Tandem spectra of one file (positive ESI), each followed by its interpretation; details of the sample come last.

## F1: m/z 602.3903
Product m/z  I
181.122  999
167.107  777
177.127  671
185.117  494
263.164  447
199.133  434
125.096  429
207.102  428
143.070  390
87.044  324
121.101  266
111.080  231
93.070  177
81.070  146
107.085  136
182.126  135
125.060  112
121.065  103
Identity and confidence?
[M+NH4]+ of C31H52O10; a weak lead is CCC(O)CC1CCC(C(C)C(=O)OC(C)CC2CCC(C(C)C(=O)OC(C)CC3CCC(C(C)C(=O)O)O3)O2)O1 or something close to it. Likely class: Carboxylic acids and derivatives. Eluted at 304 s.
Possible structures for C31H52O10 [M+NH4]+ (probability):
  CCC(O)CC1CCC(C(C)C(=O)OC(C)CC2CCC(C(C)C(=O)OC(C)CC3CCC(C(C)C(=O)O)O3)O2)O1, p=20%
  not listed, p=80%
Peaks:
  m/z 81.070 C6H9+
  m/z 87.044 C4H7O2+
  m/z 93.070 C7H9+
  m/z 107.085 C8H11+
  m/z 111.080 C7H11O+
  m/z 121.065 C8H9O+
  m/z 121.101 C9H13+
  m/z 125.060 C7H9O2+
  m/z 125.096 C8H13O+
  m/z 143.070 C7H11O3+
  m/z 167.107 C10H15O2+
  m/z 177.127 C12H17O+
  m/z 181.122 C11H17O2+
  m/z 185.117 C10H17O3+
  m/z 199.133 C11H19O3+
  m/z 207.102 C12H15O3+
  m/z 263.164 C16H23O3+

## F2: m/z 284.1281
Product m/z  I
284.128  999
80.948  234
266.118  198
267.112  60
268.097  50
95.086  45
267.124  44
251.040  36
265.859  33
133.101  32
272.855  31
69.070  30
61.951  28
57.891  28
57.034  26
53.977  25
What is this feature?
Best ion formula, uncertain: C17H18NO3+. Eluted at 257 s.

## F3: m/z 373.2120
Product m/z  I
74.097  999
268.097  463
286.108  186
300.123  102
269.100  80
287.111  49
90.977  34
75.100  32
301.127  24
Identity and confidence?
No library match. Candidate ion formulas, none certain: C21H29N2O4+ (score 0.22, explains 49%). Fragments with one fitting formula: 74.097 C4H12N+. Eluted at 250 s.

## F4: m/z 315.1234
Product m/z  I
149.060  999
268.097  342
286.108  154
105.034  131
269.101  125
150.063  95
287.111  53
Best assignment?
[M+H]+ of C18H18O5; best candidate, uncertain: Diethylene glycol dibenzoate, O=C(OCCOCCOC(=O)c1ccccc1)c1ccccc1. Eluted at 292 s.
Possible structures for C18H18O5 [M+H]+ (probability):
  Diethylene glycol dibenzoate, O=C(OCCOCCOC(=O)c1ccccc1)c1ccccc1, p=64%
  not listed, p=36%
Peaks:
  m/z 105.034 C7H5O+
  m/z 149.060 C9H9O2+

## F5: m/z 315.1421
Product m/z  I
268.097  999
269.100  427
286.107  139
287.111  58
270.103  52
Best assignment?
Likely Coumarin 314, CCOC(=O)c1cc2cc3c4c(c2oc1=O)CCCN4CCC3 (C18H19NO4, [M+H]+). Likely class: Coumarins and derivatives. What was isolated is the M+1 isotope of that ion. Eluted at 268 s.

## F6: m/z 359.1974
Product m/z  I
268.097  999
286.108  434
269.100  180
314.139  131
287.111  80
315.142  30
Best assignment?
Best ion formula, uncertain: C20H27N2O4+. Much of the strong signal is not assigned to this ion. Eluted at 271 s.

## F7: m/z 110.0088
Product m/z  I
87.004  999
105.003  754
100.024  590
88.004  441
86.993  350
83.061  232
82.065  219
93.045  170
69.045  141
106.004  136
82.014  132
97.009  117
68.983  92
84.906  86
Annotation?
Probably not a sample metabolite as such: magnesium adduct ion, MgC3H4NO2+. This scan alone may not settle the call. Eluted at 289 s.

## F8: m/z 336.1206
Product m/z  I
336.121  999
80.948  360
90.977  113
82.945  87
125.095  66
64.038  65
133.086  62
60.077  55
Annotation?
The ion is C18H19NNaO4+. This ion alone may not settle the call. Eluted at 279 s.

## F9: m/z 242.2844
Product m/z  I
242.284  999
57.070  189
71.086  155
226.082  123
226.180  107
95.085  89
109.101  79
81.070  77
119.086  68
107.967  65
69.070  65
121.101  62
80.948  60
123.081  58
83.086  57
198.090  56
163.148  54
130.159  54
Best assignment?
The ion is C16H36N+. Eluted at 260 s.

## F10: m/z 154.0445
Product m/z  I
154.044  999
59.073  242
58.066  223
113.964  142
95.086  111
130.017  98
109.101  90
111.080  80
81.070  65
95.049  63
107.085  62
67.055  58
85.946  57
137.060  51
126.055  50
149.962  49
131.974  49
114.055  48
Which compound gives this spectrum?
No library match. No formula scored well. Fragments with one fitting formula: 95.049 C6H7O+, 81.070 C6H9+, 67.055 C5H7+. Eluted at 281 s.

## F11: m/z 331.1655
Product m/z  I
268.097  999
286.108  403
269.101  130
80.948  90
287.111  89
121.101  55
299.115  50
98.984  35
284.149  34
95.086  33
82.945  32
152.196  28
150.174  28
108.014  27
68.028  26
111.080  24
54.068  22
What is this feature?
Likely Coumarin 314, CCOC(=O)c1cc2cc3c4c(c2oc1=O)CCCN4CCC3 (C18H19NO4, [M+NH4]+). Likely class: Coumarins and derivatives. Eluted at 247 s.
Possible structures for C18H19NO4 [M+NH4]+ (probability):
  Coumarin 314, CCOC(=O)c1cc2cc3c4c(c2oc1=O)CCCN4CCC3, p=86%
  not listed, p=14%
Peaks:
  m/z 121.101 C9H13+
  m/z 268.097 C16H14NO3+
  m/z 286.108 C16H16NO4+

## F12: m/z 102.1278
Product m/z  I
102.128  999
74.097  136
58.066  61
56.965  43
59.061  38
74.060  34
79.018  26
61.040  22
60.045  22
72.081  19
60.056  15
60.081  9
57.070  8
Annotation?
Likely formula C6H15N ([M+H]+, ion C6H16N+). Eluted at 279 s.
Possible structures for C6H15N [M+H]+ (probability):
  Triethylamine, CCN(CC)CC, p=42%
  not listed, p=58%
Peaks:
  m/z 57.070 C4H9+
  m/z 58.066 C3H8N+
  m/z 60.081 C3H10N+
  m/z 72.081 C4H10N+
  m/z 74.097 C4H12N+
  m/z 102.128 C6H16N+ (precursor)

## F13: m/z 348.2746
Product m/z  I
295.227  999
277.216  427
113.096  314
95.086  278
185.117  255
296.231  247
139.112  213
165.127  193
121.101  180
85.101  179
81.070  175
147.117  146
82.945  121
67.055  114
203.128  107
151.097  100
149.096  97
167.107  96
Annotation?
A weak lead: FA 18:1;O3, C18H34O5, [M+NH4]+. Eluted at 256 s.
Peaks:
  m/z 67.055 C5H7+
  m/z 81.070 C6H9+
  m/z 85.101 C6H13+
  m/z 95.086 C7H11+
  m/z 113.096 C7H13O+
  m/z 121.101 C9H13+
  m/z 139.112 C9H15O+
  m/z 147.117 C11H15+
  m/z 149.096 C10H13O+
  m/z 151.097 C6H15O4+
  m/z 165.127 C11H17O+
  m/z 167.107 C10H15O2+
  m/z 185.117 C10H17O3+
  m/z 203.128 C10H19O4+
  m/z 277.216 C18H29O2+
  m/z 295.227 C18H31O3+

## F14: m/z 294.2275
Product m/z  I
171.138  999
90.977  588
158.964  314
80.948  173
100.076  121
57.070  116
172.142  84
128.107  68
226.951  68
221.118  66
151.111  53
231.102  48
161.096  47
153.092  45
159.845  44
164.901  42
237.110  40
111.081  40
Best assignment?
Likely formula C14H28O5 ([M+NH4]+, ion C14H32NO5+). Much of the strong signal is not assigned to this ion. Eluted at 248 s.

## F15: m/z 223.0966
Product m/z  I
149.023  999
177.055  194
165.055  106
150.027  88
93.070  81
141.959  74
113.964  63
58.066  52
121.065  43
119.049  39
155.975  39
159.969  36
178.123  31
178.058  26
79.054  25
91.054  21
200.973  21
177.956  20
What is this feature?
Likely Diethyl phthalate, CCOC(=O)c1ccccc1C(=O)OCC or a close isomer (C12H14O4, [M+H]+). Likely class: Benzene and substituted derivatives. Eluted at 254 s.
Possible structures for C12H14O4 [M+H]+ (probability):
  Diethyl phthalate, CCOC(=O)c1ccccc1C(=O)OCC, p=45%
  not listed, p=55%
Peaks:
  m/z 93.070 C7H9+
  m/z 121.065 C8H9O+
  m/z 149.023 C8H5O3+
  m/z 165.055 C9H9O3+
  m/z 177.055 C10H9O3+

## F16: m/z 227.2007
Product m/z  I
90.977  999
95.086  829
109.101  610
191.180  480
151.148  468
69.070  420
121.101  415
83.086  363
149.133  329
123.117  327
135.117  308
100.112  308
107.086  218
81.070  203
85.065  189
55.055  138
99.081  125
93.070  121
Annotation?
The ion is C14H27O2+. Eluted at 280 s.
Peaks:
  m/z 55.055 C4H7+
  m/z 69.070 C5H9+
  m/z 81.070 C6H9+
  m/z 83.086 C6H11+
  m/z 85.065 C5H9O+
  m/z 93.070 C7H9+
  m/z 95.086 C7H11+
  m/z 99.081 C6H11O+
  m/z 107.086 C8H11+
  m/z 109.101 C8H13+
  m/z 121.101 C9H13+
  m/z 123.117 C9H15+
  m/z 149.133 C11H17+
  m/z 151.148 C11H19+
  m/z 191.180 C14H23+

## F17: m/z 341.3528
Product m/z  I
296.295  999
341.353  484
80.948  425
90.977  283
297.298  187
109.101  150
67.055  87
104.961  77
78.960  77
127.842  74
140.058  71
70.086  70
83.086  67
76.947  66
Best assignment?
Likely formula C21H44N2O ([M+H]+, ion C21H45N2O+). Likely class: Fatty Acyls. Eluted at 306 s.
Possible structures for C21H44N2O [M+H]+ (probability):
  N-[3-(dimethylamino)propyl]hexadecanamide, CCCCCCCCCCCCCCCC(=O)NCCCN(C)C, p=45%
  N-[2-(dimethylamino)ethyl]heptadecanamide, CCCCCCCCCCCCCCCCC(=O)NCCN(C)C, p=8%
  not listed, p=47%
Peaks:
  m/z 67.055 C5H7+
  m/z 83.086 C6H11+
  m/z 109.101 C8H13+
  m/z 296.295 C19H38NO+
  m/z 341.353 C21H45N2O+ (precursor)

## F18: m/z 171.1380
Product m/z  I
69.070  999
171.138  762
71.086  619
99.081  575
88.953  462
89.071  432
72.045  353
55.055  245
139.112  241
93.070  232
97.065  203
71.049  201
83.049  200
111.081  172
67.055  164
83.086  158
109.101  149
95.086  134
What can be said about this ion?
Likely formula C10H18O2 ([M+H]+, ion C10H19O2+). Eluted at 259 s.
Peaks:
  m/z 55.055 C4H7+
  m/z 67.055 C5H7+
  m/z 69.070 C5H9+
  m/z 71.049 C4H7O+
  m/z 71.086 C5H11+
  m/z 83.049 C5H7O+
  m/z 83.086 C6H11+
  m/z 93.070 C7H9+
  m/z 95.086 C7H11+
  m/z 97.065 C6H9O+
  m/z 99.081 C6H11O+
  m/z 109.101 C8H13+
  m/z 111.081 C7H11O+
  m/z 139.112 C9H15O+
  m/z 171.138 C10H19O2+ (precursor)

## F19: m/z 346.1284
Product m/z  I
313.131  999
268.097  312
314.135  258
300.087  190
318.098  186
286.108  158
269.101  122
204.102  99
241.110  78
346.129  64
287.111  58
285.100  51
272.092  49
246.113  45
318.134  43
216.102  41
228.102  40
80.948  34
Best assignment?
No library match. Candidate ion formulas, none certain: C18H20NO6+ (score 0.88, explains 75%). If right, neutral C18H19NO6, [M+H]+. Assuming C18H20NO6+: assigned ions: 318.134 C17H20NO5+, 318.098 C16H16NO6+, 300.087 C16H14NO5+, 286.108 C16H16NO4+, 272.092 C15H14NO4+, 268.097 C16H14NO3+, 246.113 C14H16NO3+, 216.102 C13H14NO2+, 204.102 C12H14NO2+. Precursor loses C2H4 to 318.098, C2H6O to 300.087, C2H4O2 to 286.108. Eluted at 270 s.

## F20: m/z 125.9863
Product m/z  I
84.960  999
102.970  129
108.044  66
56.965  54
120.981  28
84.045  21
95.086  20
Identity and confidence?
Probably not a sample metabolite as such: calcium adduct ion, CaC3H4NO2+. Eluted at 281 s.

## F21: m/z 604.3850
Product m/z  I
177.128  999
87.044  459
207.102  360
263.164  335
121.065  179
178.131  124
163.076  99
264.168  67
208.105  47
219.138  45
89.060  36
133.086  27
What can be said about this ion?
Likely Cc1cc(CCC(=O)OCCOCCOCCOC(=O)CCc2cc(C)c(O)c(C(C)(C)C)c2)cc(C(C)(C)C)c1O (C34H50O8, [M+NH4]+). Likely class: Benzene and substituted derivatives. Eluted at 299 s.
Possible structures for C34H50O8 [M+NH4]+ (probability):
  Cc1cc(CCC(=O)OCCOCCOCCOC(=O)CCc2cc(C)c(O)c(C(C)(C)C)c2)cc(C(C)(C)C)c1O, p=85%
  not listed, p=15%
Peaks:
  m/z 87.044 C4H7O2+
  m/z 121.065 C8H9O+
  m/z 163.076 C10H11O2+
  m/z 177.128 C12H17O+
  m/z 207.102 C12H15O3+
  m/z 219.138 C14H19O2+
  m/z 263.164 C16H23O3+

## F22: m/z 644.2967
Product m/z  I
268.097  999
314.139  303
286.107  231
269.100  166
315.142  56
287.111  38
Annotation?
[2M+NH4]+ of C18H19NO4; best candidate, uncertain: Coumarin 314, CCOC(=O)c1cc2cc3c4c(c2oc1=O)CCCN4CCC3. This ion alone may not settle the call. Eluted at 269 s.
Peaks:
  m/z 268.097 C16H14NO3+
  m/z 286.107 C16H16NO4+
  m/z 314.139 C18H20NO4+

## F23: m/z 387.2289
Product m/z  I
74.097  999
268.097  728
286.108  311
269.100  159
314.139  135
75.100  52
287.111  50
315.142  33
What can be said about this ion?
Likely formula C22H30N2O4 ([M+H]+, ion C22H31N2O4+). Eluted at 272 s.
Peaks:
  m/z 74.097 C4H12N+
  m/z 286.108 C16H16NO4+
  m/z 314.139 C18H20NO4+

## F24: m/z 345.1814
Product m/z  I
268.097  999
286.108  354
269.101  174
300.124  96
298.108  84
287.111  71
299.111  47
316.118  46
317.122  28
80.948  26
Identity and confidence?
Best ion formula, uncertain: C19H25N2O4+. This ion alone may not settle the call. Eluted at 250 s.
Peaks:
  m/z 268.097 C16H14NO3+
  m/z 286.108 C16H16NO4+
  m/z 300.124 C17H18NO4+

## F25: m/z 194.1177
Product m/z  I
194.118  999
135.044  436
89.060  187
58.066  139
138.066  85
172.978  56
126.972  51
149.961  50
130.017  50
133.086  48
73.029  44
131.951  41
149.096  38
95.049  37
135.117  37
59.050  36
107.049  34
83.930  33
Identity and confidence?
Best ion formula, uncertain: C11H16NO2+. Eluted at 285 s.
Possible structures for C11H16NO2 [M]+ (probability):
  (3-carboxyphenyl)methyl-trimethylazanium, C[N+](C)(C)Cc1cccc(C(=O)O)c1, p=41%
  (4-carboxyphenyl)methyl-trimethylazanium, C[N+](C)(C)Cc1ccc(C(=O)O)cc1, p=5%
  not listed, p=54%
Peaks:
  m/z 58.066 C3H8N+
  m/z 59.050 C3H7O+
  m/z 73.029 C3H5O2+
  m/z 95.049 C6H7O+
  m/z 107.049 C7H7O+
  m/z 135.044 C8H7O2+
  m/z 135.117 C10H15+
  m/z 149.096 C10H13O+
  m/z 194.118 C11H16NO2+ (precursor)

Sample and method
Acquired on: Q Exactive
Run type: pooled QC
Method: pooled QC mix
Tags: Human milk, Breastmilk
Repository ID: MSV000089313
